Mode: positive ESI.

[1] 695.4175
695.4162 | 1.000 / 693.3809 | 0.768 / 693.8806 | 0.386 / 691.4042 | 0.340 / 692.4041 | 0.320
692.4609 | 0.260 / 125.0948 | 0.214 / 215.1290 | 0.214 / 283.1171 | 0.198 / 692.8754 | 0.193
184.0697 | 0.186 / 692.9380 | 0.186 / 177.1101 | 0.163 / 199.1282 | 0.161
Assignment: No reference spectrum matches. No formula scored well. RT 4.9 min.

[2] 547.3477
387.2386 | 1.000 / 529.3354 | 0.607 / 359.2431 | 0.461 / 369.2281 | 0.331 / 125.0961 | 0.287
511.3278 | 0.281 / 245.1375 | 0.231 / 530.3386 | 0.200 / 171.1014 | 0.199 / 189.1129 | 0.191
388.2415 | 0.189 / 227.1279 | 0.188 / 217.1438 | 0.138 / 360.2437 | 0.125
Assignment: Composition C28H51O10+; not identified further. This scan alone may not settle the call. RT 4.9 min.

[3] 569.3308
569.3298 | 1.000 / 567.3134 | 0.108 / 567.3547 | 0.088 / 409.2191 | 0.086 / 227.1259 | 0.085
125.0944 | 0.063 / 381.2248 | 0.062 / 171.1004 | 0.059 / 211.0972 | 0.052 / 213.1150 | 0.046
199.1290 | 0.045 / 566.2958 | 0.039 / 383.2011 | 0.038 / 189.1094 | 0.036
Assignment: Best ion formula, uncertain: C30H49O10+. This scan alone may not settle the call. RT 4.9 min.

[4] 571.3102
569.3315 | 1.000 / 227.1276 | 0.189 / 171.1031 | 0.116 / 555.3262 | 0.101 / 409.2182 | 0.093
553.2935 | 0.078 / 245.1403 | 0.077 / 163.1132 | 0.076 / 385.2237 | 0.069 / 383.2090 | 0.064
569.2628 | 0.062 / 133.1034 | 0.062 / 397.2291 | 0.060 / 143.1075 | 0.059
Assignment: Composition C29H47O11+; not identified further. Another ion of the same compound would help confirm this. Much of the strong signal is not assigned to this ion. RT 4.9 min.

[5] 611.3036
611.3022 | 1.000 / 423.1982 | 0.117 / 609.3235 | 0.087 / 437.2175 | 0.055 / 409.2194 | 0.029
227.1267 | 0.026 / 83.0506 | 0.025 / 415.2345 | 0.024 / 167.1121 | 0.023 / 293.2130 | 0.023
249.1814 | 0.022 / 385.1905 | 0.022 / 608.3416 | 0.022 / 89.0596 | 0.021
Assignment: Best ion formula, uncertain: C29H48NaO12+. This scan alone may not settle the call. RT 4.9 min.

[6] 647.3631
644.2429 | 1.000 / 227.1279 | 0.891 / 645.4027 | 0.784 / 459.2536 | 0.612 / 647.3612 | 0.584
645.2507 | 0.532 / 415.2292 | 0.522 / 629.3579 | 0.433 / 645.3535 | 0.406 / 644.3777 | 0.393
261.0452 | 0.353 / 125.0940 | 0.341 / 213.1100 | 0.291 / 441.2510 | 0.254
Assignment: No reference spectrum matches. No formula scored well. RT 4.9 min.

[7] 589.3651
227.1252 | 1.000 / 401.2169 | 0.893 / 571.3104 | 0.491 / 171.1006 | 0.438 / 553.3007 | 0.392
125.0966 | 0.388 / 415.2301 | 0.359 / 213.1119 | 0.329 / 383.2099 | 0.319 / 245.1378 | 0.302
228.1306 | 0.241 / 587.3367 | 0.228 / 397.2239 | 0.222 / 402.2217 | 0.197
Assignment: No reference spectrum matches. No formula scored well. RT 4.9 min.

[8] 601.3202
583.3107 | 1.000 = C30H47O11+ (H2O lost) / 413.2167 | 0.679 = C21H33O8+ / 227.1281 | 0.594 = C12H19O4+ / 397.2178 | 0.304 / 599.3316 | 0.296
584.3115 | 0.283 / 598.3351 | 0.271 / 415.2333 | 0.238 = C21H35O8+ / 414.2150 | 0.171 / 171.1024 | 0.167
585.3254 | 0.138 / 125.0951 | 0.128 = C8H13O+ / 398.2271 | 0.122 = C21H34O7+• / 245.1344 | 0.109
Assignment: Composition C30H49O12+; not identified further. This scan alone may not settle the call. RT 5.0 min.
